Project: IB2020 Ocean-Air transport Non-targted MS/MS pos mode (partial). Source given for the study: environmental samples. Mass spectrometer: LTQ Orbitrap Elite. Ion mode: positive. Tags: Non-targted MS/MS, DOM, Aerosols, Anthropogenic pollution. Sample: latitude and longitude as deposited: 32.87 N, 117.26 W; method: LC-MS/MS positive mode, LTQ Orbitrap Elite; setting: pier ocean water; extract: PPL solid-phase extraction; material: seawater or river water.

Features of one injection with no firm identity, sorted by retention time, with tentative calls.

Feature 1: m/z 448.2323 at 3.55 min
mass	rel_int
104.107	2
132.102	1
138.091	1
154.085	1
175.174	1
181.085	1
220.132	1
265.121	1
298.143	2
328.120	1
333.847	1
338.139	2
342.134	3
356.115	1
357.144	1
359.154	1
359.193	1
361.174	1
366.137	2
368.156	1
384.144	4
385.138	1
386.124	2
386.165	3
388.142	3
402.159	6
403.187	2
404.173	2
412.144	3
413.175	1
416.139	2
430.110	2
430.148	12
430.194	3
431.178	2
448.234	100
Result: By mass alone: 154.085 C8H12NO2+, 138.091 C8H12NO+, 104.107 C5H14NO+.

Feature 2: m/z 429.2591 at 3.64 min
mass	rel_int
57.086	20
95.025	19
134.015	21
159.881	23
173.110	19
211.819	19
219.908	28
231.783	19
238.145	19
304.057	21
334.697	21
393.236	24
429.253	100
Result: Losses from the precursor: 2 H2O to 393.236. The ion is C21H37N2O7+. This scan alone may not settle the call.

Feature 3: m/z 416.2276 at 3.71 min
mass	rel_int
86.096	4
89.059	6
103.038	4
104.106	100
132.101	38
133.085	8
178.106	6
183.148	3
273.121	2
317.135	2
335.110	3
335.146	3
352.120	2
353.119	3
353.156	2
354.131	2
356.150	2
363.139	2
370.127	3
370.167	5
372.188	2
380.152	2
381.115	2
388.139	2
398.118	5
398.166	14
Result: By mass alone: 133.085 C6H13O3+, 132.101 C6H14NO2+, 104.106 C5H14NO+, 89.059 C4H9O2+. Often a marker: 104.106 (choline); isomers are possible. Candidate ion formulas, none certain: C20H34NO8+, score 0.54.

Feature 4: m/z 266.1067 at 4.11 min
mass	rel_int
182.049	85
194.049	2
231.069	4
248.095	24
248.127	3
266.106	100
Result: Losses from the precursor: H2O to 248.095. Assigned ions: 248.095 C11H14N5S+, 182.049 C6H8N5S+. [M+H]+ of C11H15N5OS, probably CSc1nc(NCC=C(C)CO)c2[nH]cnc2n1. Class: Imidazopyrimidines.
Possible structures for C11H15N5OS [M+H]+ (probability): CSc1nc(NCC=C(C)CO)c2[nH]cnc2n1 80%; other 20%

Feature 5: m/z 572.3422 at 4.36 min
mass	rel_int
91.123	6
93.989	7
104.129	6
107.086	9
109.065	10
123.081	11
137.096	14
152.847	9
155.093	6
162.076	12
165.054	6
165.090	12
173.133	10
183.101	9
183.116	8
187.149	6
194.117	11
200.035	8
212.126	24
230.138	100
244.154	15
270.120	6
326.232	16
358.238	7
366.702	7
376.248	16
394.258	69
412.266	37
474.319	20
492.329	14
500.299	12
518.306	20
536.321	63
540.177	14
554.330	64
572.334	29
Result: Losses from the precursor: H2O to 554.330. Ion formula probably C29H50NO10+.

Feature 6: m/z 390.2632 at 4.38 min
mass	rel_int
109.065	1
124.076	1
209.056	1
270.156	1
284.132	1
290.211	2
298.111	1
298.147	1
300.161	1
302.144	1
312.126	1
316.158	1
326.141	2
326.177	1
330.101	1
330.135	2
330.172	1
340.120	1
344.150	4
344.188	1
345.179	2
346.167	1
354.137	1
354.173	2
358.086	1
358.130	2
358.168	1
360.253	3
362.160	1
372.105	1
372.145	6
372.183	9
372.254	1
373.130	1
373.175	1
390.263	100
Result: Peaks explained: 290.211 C18H28NO2+, 124.076 C7H10NO+, 109.065 C7H9O+. Ion formula probably C23H36NO4+.

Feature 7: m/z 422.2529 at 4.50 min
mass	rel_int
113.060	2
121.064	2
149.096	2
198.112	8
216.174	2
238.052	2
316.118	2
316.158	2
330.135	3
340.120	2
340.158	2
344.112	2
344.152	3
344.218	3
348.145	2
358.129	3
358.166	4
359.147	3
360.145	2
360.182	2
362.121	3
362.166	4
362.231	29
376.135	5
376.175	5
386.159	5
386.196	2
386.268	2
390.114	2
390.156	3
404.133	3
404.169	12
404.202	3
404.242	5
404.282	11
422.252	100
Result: Losses from the precursor: C2H4O2 to 362.231. Ion formula probably C23H36NO6+.

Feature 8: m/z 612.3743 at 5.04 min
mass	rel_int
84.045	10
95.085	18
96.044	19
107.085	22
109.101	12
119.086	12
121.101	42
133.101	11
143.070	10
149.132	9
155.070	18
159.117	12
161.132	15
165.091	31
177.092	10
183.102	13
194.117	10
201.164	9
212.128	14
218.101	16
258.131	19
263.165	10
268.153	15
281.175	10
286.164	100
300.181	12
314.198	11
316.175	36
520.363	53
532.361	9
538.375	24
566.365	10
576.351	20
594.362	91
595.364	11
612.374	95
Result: Losses from the precursor: H2O to 594.362, 2 H2O to 576.351, CH2O2 to 566.365. Ion formula probably C32H54NO10+.

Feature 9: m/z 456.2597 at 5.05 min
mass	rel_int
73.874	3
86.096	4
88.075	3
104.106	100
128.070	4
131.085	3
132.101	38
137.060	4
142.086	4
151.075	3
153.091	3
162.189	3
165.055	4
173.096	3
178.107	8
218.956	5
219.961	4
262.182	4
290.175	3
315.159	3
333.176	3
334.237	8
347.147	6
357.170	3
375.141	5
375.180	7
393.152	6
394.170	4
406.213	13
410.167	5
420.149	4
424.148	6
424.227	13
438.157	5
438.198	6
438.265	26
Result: By mass alone: 132.101 C6H14NO2+, 104.106 C5H14NO+. Often a marker: 104.106 (choline); isomers are possible.

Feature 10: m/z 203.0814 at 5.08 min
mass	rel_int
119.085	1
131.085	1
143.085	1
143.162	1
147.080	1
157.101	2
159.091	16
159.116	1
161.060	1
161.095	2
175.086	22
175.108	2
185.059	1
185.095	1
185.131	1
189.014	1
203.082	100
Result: Losses from the precursor: CO to 175.086, CO2 to 159.091. By mass alone: 159.091 C10H11N2+. Often a marker: 159.091 (tryptophan immonium); isomers are possible. Candidate ion formulas, none certain: C11H11N2O2+, score 0.87.

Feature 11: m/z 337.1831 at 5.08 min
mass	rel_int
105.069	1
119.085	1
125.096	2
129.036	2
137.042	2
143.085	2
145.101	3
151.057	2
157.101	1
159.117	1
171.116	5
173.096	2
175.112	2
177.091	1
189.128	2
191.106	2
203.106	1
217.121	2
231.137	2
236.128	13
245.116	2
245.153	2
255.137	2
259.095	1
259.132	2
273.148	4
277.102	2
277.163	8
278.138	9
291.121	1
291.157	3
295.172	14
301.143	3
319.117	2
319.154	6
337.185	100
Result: Likely calcium adduct ion: CaC13H33N2O3S+.

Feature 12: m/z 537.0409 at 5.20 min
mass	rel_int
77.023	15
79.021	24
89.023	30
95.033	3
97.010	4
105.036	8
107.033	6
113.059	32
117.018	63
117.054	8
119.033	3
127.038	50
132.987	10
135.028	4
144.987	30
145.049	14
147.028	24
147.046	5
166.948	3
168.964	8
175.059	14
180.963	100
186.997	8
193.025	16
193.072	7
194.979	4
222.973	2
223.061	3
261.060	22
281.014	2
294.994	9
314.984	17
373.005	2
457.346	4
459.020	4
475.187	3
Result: By mass alone: 147.028 C5H7O5+, 127.038 C6H7O3+, 117.018 C4H5O4+, 113.059 C6H9O2+, 89.023 C3H5O3+.

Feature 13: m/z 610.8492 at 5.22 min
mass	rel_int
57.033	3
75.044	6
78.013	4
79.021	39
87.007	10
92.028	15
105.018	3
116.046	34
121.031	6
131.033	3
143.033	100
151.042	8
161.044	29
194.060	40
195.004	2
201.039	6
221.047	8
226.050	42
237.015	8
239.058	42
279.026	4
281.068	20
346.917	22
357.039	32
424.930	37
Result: By mass alone: 161.044 C6H9O5+, 143.033 C6H7O4+, 87.007 C3H3O3+, 75.044 C3H7O2+.

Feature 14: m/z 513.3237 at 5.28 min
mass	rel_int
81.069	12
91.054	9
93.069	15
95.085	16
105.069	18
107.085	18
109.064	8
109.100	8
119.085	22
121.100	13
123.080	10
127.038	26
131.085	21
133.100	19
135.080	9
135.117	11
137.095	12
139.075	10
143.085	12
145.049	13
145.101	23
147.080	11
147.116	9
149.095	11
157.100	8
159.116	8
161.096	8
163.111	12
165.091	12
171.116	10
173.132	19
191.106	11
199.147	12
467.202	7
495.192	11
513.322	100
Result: By mass alone: 173.132 C13H17+, 145.101 C11H13+, 131.085 C10H11+, 127.038 C6H7O3+, 119.085 C9H11+. Candidate ion formulas, none certain: C28H49O6S+, score 0.45.

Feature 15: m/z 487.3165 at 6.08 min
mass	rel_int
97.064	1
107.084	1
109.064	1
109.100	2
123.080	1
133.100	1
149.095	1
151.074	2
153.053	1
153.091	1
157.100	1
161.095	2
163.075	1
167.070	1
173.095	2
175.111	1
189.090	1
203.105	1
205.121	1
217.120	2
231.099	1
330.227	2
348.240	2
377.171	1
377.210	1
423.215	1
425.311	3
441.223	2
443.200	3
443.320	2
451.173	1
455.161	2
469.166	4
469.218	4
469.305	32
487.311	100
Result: Losses from the precursor: H2O to 469.305. Candidate ion formulas, none certain: C28H43N2O5+, score 0.82. If right, neutral C28H42N2O5, [M+H]+.
